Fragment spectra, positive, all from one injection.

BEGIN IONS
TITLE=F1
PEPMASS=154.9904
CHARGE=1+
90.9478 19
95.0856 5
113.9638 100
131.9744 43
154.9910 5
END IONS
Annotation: Probably not a sample metabolite as such: iron adduct ion, FeC4H7N2O+. Estimated probability 0.92. Retention 3.1 min.

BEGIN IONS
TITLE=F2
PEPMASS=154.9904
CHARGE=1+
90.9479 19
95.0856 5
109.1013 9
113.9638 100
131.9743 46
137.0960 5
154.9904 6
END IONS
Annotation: Probably not a sample metabolite as such: iron adduct ion, FeC4H7N2O+. Estimated probability 0.92. Retention 3.2 min.

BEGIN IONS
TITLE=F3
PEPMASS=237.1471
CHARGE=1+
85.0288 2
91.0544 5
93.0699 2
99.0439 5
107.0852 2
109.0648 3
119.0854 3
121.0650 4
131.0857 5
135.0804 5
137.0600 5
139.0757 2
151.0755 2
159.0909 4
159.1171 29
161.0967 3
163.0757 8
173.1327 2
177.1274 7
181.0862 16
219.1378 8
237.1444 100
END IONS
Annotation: Fragments with one fitting formula: 173.1327 C13H17+, 159.1171 C12H15+, 131.0857 C10H11+, 121.0650 C8H9O+, 119.0854 C9H11+, 109.0648 C7H9O+, 107.0852 C8H11+, 93.0699 C7H9+, 91.0544 C7H7+, 85.0288 C4H5O2+. Commonly read as 91.0544 (benzyl or tropylium), though other structures fit. Retention 3.2 min.

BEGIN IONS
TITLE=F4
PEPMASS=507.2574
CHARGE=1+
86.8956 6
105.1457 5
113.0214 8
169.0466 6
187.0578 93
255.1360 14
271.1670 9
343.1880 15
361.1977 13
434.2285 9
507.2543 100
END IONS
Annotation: Ranked ion formulas (unconfirmed): C25H40NaO9+ (88% of fragment height). Losses from the precursor: C6H10O4 to 361.1977. Retention 3.4 min.

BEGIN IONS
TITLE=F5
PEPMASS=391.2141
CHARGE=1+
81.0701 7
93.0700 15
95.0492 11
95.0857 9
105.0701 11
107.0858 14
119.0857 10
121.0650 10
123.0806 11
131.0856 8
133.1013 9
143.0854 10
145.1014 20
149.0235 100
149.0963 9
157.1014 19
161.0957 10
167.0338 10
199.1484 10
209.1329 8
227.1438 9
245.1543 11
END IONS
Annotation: C22H31O6+; most likely C22H30O6 as [M+H]+. No structure assigned. A better scan would help confirm this. Estimated probability 0.78. Retention 3.4 min.
Annotated peaks: m/z 81.0701 C6H9+; m/z 93.0700 C7H9+; m/z 95.0492 C6H7O+; m/z 95.0857 C7H11+; m/z 105.0701 C8H9+; m/z 107.0858 C8H11+; m/z 119.0857 C9H11+; m/z 121.0650 C8H9O+; m/z 123.0806 C8H11O+; m/z 131.0856 C10H11+; m/z 133.1013 C10H13+; m/z 143.0854 C11H11+; m/z 145.1014 C11H13+; m/z 149.0235 C8H5O3+; m/z 149.0963 C10H13O+; m/z 157.1014 C12H13+; m/z 161.0957 C11H13O+; m/z 167.0338 C8H7O4+; m/z 199.1484 C15H19+; m/z 209.1329 C16H17+; m/z 227.1438 C16H19O+; m/z 245.1543 C16H21O2+

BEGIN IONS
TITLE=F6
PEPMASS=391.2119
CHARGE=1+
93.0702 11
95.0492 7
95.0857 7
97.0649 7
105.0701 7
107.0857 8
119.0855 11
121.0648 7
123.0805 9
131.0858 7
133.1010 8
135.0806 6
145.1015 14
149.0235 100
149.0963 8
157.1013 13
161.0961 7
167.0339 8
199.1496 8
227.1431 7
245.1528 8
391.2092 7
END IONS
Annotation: C22H31O6+; most likely C22H30O6 as [M+H]+. No structure assigned. A better scan would help confirm this. Estimated probability 0.78. Retention 3.4 min.
Annotated peaks: m/z 93.0702 C7H9+; m/z 95.0492 C6H7O+; m/z 95.0857 C7H11+; m/z 97.0649 C6H9O+; m/z 105.0701 C8H9+; m/z 107.0857 C8H11+; m/z 119.0855 C9H11+; m/z 121.0648 C8H9O+; m/z 123.0805 C8H11O+; m/z 131.0858 C10H11+; m/z 133.1010 C10H13+; m/z 135.0806 C9H11O+; m/z 145.1015 C11H13+; m/z 149.0235 C8H5O3+; m/z 149.0963 C10H13O+; m/z 157.1013 C12H13+; m/z 161.0961 C11H13O+; m/z 167.0339 C8H7O4+; m/z 227.1431 C16H19O+; m/z 245.1528 C16H21O2+; m/z 391.2092 precursor

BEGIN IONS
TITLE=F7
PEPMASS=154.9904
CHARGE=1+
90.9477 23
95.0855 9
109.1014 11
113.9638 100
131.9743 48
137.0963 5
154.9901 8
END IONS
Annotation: Probably not a sample metabolite as such: iron adduct ion, FeC4H7N2O+. Estimated probability 0.92. Retention 3.4 min.

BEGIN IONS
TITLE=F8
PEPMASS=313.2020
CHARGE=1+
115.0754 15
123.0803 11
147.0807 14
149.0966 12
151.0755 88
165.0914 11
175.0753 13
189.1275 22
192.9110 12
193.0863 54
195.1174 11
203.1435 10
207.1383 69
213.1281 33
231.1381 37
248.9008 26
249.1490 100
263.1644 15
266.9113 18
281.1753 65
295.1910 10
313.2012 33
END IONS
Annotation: C17H29O5+; most likely C17H28O5 as [M+H]+. No structure assigned. Estimated probability 0.82. Retention 3.5 min.
Annotated peaks: m/z 115.0754 C6H11O2+; m/z 123.0803 C8H11O+; m/z 147.0807 C10H11O+; m/z 149.0966 C10H13O+; m/z 151.0755 C9H11O2+; m/z 165.0914 C10H13O2+; m/z 195.1174 C15H15+; m/z 203.1435 C14H19O+; m/z 207.1383 C13H19O2+; m/z 213.1281 C15H17O+; m/z 231.1381 C15H19O2+; m/z 249.1490 C15H21O3+; m/z 263.1644 C16H23O3+; m/z 281.1753 C16H25O4+; m/z 295.1910 C17H27O4+; m/z 313.2012 precursor
Structure candidates for C17H28O5 [M+H]+, most likely first: Arteether, CCOC1OC2OC3(C)CCC4C(C)CCC(C1C)C24OO3 (11%); methyl 9-(2-methoxy-3,4-dimethyl-5-oxofuran-2-yl)nonanoate, COC(=O)CCCCCCCCC1(OC)OC(=O)C(C)=C1C (10%); other (79%)

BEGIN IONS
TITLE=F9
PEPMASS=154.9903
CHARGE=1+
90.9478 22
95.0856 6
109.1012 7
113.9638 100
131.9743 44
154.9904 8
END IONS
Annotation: Probably not a sample metabolite as such: iron adduct ion, FeC4H7N2O+. Estimated probability 0.92. Retention 3.5 min.

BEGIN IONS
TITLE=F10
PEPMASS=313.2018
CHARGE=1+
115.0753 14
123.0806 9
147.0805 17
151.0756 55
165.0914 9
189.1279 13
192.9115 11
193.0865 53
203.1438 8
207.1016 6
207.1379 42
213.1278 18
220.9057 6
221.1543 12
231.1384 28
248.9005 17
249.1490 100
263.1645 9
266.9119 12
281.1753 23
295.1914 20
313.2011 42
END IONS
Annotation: C17H29O5+; most likely C17H28O5 as [M+H]+. No structure assigned. Estimated probability 0.82. Retention 3.6 min.
Annotated peaks: m/z 115.0753 C6H11O2+; m/z 123.0806 C8H11O+; m/z 147.0805 C10H11O+; m/z 151.0756 C9H11O2+; m/z 165.0914 C10H13O2+; m/z 203.1438 C14H19O+; m/z 207.1379 C13H19O2+; m/z 213.1278 C15H17O+; m/z 221.1543 C14H21O2+; m/z 231.1384 C15H19O2+; m/z 249.1490 C15H21O3+; m/z 263.1645 C16H23O3+; m/z 281.1753 C16H25O4+; m/z 295.1914 C17H27O4+; m/z 313.2011 precursor
Structure candidates for C17H28O5 [M+H]+, most likely first: Arteether, CCOC1OC2OC3(C)CCC4C(C)CCC(C1C)C24OO3 (11%); methyl 9-(2-methoxy-3,4-dimethyl-5-oxofuran-2-yl)nonanoate, COC(=O)CCCCCCCCC1(OC)OC(=O)C(C)=C1C (10%); other (79%)

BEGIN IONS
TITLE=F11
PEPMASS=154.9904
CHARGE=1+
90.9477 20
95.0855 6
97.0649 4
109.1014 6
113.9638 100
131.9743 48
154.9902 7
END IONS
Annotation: Probably not a sample metabolite as such: iron adduct ion, FeC4H7N2O+. Estimated probability 0.92. Retention 4.0 min.

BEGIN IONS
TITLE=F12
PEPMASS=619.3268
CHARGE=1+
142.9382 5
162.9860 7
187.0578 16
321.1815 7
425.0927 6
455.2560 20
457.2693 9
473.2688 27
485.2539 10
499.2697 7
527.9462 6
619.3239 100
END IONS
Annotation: C35H48NaO8+; most likely C35H48O8 as [M+Na]+. No structure assigned. Estimated probability 0.81. Retention 4.4 min.
Annotated peaks: m/z 162.9860 C2H4NaO7+; m/z 187.0578 C6H12NaO5+; m/z 321.1815 C20H26NaO2+; m/z 455.2560 C29H36NaO3+; m/z 485.2539 C28H37O7+; m/z 499.2697 C29H39O7+; m/z 619.3239 precursor

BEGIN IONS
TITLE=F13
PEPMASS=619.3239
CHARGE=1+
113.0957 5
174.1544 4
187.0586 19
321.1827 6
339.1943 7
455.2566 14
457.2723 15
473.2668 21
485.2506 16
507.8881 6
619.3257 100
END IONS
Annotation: C35H48NaO8+; most likely C35H48O8 as [M+Na]+. No structure assigned. Estimated probability 0.84. Retention 4.4 min.
Annotated peaks: m/z 113.0957 C7H13O+; m/z 187.0586 C6H12NaO5+; m/z 321.1827 C20H26NaO2+; m/z 455.2566 C29H36NaO3+; m/z 457.2723 C29H38NaO3+; m/z 473.2668 C29H38NaO4+; m/z 485.2506 C26H38NaO7+; m/z 619.3257 precursor

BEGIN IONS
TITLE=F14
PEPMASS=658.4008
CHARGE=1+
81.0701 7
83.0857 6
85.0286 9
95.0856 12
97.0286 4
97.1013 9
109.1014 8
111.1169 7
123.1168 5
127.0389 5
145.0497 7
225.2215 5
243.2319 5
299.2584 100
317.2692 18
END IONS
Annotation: Best ion formula, uncertain: C30H60NO14+. Retention 4.5 min.
Annotated peaks: m/z 81.0701 C6H9+; m/z 83.0857 C6H11+; m/z 85.0286 C4H5O2+; m/z 95.0856 C7H11+; m/z 97.0286 C5H5O2+; m/z 97.1013 C7H13+; m/z 109.1014 C8H13+; m/z 111.1169 C8H15+; m/z 123.1168 C9H15+; m/z 127.0389 C6H7O3+; m/z 145.0497 C6H9O4+; m/z 225.2215 C15H29O+; m/z 243.2319 C15H31O2+; m/z 299.2584 C18H35O3+; m/z 317.2692 C18H37O4+

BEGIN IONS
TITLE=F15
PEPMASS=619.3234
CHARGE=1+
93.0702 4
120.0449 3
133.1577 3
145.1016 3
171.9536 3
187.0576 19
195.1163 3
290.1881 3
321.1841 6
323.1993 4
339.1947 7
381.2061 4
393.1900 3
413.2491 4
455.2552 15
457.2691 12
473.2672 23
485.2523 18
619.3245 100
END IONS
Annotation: C35H48NaO8+; most likely C35H48O8 as [M+Na]+. No structure assigned. Estimated probability 0.83. Retention 4.5 min.
Annotated peaks: m/z 93.0702 C7H9+; m/z 145.1016 C11H13+; m/z 187.0576 C6H12NaO5+; m/z 195.1163 C15H15+; m/z 290.1881 C18H26O3+•; m/z 381.2061 C24H29O4+; m/z 413.2491 C29H33O2+; m/z 455.2552 C29H36NaO3+; m/z 473.2672 C29H38NaO4+; m/z 619.3245 precursor

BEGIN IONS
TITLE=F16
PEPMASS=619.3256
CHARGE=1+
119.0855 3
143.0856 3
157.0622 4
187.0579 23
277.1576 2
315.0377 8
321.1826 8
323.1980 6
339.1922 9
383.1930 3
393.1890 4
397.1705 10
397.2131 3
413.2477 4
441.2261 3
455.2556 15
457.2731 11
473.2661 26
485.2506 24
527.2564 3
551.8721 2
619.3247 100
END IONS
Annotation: C35H48NaO8+; most likely C35H48O8 as [M+Na]+. No structure assigned. Estimated probability 0.83. Retention 4.5 min.
Annotated peaks: m/z 119.0855 C9H11+; m/z 143.0856 C11H11+; m/z 157.0622 C9H10NaO+; m/z 187.0579 C6H12NaO5+; m/z 321.1826 C20H26NaO2+; m/z 323.1980 C20H28NaO2+; m/z 339.1922 C20H28NaO3+; m/z 393.1890 C19H30NaO7+; m/z 397.2131 C26H30NaO2+; m/z 413.2477 C29H33O2+; m/z 455.2556 C29H36NaO3+; m/z 473.2661 C29H38NaO4+; m/z 485.2506 C26H38NaO7+; m/z 619.3247 precursor

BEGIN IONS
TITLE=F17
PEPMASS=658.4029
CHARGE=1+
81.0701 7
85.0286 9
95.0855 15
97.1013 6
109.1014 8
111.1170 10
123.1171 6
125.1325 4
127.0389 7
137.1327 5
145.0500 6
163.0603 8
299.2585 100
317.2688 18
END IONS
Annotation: Best ion formula, uncertain: C30H60NO14+. Retention 4.6 min.
Annotated peaks: m/z 81.0701 C6H9+; m/z 85.0286 C4H5O2+; m/z 95.0855 C7H11+; m/z 97.1013 C7H13+; m/z 109.1014 C8H13+; m/z 111.1170 C8H15+; m/z 123.1171 C9H15+; m/z 125.1325 C9H17+; m/z 127.0389 C6H7O3+; m/z 137.1327 C10H17+; m/z 145.0500 C6H9O4+; m/z 163.0603 C6H11O5+; m/z 299.2585 C18H35O3+; m/z 317.2688 C18H37O4+

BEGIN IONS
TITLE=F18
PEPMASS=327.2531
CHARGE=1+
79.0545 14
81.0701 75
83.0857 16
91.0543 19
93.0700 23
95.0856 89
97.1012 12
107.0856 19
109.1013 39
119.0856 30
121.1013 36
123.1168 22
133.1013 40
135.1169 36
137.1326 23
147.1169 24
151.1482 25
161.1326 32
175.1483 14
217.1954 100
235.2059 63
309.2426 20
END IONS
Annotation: A weak lead: MG 16:2, C19H34O4, [M+H]+. Estimated probability 0.68. Retention 4.6 min.
Annotated peaks: m/z 79.0545 C6H7+; m/z 81.0701 C6H9+; m/z 83.0857 C6H11+; m/z 91.0543 C7H7+; m/z 93.0700 C7H9+; m/z 95.0856 C7H11+; m/z 97.1012 C7H13+; m/z 107.0856 C8H11+; m/z 109.1013 C8H13+; m/z 119.0856 C9H11+; m/z 123.1168 C9H15+; m/z 133.1013 C10H13+; m/z 135.1169 C10H15+; m/z 137.1326 C10H17+; m/z 147.1169 C11H15+; m/z 151.1482 C11H19+; m/z 161.1326 C12H17+; m/z 175.1483 C13H19+; m/z 217.1954 C16H25+; m/z 235.2059 C16H27O+; m/z 309.2426 C19H33O3+

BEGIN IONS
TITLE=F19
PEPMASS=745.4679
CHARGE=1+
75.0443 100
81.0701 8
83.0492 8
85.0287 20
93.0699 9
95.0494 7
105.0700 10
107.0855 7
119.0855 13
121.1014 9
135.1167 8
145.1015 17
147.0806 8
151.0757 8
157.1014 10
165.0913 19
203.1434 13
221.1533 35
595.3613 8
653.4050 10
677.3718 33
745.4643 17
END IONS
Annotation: Best ion formula, uncertain: C46H65O8+. Estimated probability 0.59. Retention 4.7 min.
Annotated peaks: m/z 75.0443 C3H7O2+; m/z 81.0701 C6H9+; m/z 83.0492 C5H7O+; m/z 85.0287 C4H5O2+; m/z 93.0699 C7H9+; m/z 95.0494 C6H7O+; m/z 105.0700 C8H9+; m/z 107.0855 C8H11+; m/z 119.0855 C9H11+; m/z 135.1167 C10H15+; m/z 145.1015 C11H13+; m/z 147.0806 C10H11O+; m/z 151.0757 C9H11O2+; m/z 157.1014 C12H13+; m/z 165.0913 C10H13O2+; m/z 203.1434 C14H19O+; m/z 221.1533 C14H21O2+; m/z 595.3613 C36H51O7+; m/z 653.4050 C39H57O8+; m/z 745.4643 precursor

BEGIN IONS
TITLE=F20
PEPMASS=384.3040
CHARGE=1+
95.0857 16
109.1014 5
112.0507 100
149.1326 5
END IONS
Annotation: C24H38N3O+; most likely C24H37N3O as [M+H]+. No structure assigned. Estimated probability 0.71. Retention 4.7 min.
Annotated peaks: m/z 95.0857 C7H11+; m/z 109.1014 C8H13+; m/z 112.0507 C4H6N3O+; m/z 149.1326 C11H17+

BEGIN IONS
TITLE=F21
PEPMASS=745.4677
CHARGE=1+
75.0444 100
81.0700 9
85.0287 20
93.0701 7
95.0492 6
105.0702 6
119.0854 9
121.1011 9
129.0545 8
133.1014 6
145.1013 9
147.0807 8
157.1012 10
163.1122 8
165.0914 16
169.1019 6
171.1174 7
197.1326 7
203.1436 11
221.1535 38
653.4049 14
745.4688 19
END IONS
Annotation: Best ion formula, uncertain: C46H65O8+. Estimated probability 0.59. Retention 4.8 min.
Annotated peaks: m/z 75.0444 C3H7O2+; m/z 81.0700 C6H9+; m/z 85.0287 C4H5O2+; m/z 93.0701 C7H9+; m/z 95.0492 C6H7O+; m/z 105.0702 C8H9+; m/z 119.0854 C9H11+; m/z 129.0545 C6H9O3+; m/z 133.1014 C10H13+; m/z 145.1013 C11H13+; m/z 147.0807 C10H11O+; m/z 157.1012 C12H13+; m/z 163.1122 C11H15O+; m/z 165.0914 C10H13O2+; m/z 169.1019 C13H13+; m/z 171.1174 C13H15+; m/z 197.1326 C15H17+; m/z 203.1436 C14H19O+; m/z 221.1535 C14H21O2+; m/z 653.4049 C39H57O8+; m/z 745.4688 precursor

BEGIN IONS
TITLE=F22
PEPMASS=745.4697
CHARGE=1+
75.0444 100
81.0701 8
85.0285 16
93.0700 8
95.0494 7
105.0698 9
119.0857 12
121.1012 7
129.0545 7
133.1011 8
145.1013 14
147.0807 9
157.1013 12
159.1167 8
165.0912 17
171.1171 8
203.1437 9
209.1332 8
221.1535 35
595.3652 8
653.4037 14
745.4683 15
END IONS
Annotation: Best ion formula, uncertain: C46H65O8+. Estimated probability 0.59. Retention 4.8 min.
Annotated peaks: m/z 75.0444 C3H7O2+; m/z 81.0701 C6H9+; m/z 85.0285 C4H5O2+; m/z 93.0700 C7H9+; m/z 95.0494 C6H7O+; m/z 105.0698 C8H9+; m/z 119.0857 C9H11+; m/z 129.0545 C6H9O3+; m/z 133.1011 C10H13+; m/z 145.1013 C11H13+; m/z 147.0807 C10H11O+; m/z 157.1013 C12H13+; m/z 159.1167 C12H15+; m/z 165.0912 C10H13O2+; m/z 171.1171 C13H15+; m/z 203.1437 C14H19O+; m/z 209.1332 C16H17+; m/z 221.1535 C14H21O2+; m/z 595.3652 C36H51O7+; m/z 653.4037 C39H57O8+; m/z 745.4683 precursor

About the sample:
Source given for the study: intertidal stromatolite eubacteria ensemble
Instrument: Q Exactive
Preparation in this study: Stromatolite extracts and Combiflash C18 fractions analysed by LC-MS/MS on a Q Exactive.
Setting: intertidal pool
Title: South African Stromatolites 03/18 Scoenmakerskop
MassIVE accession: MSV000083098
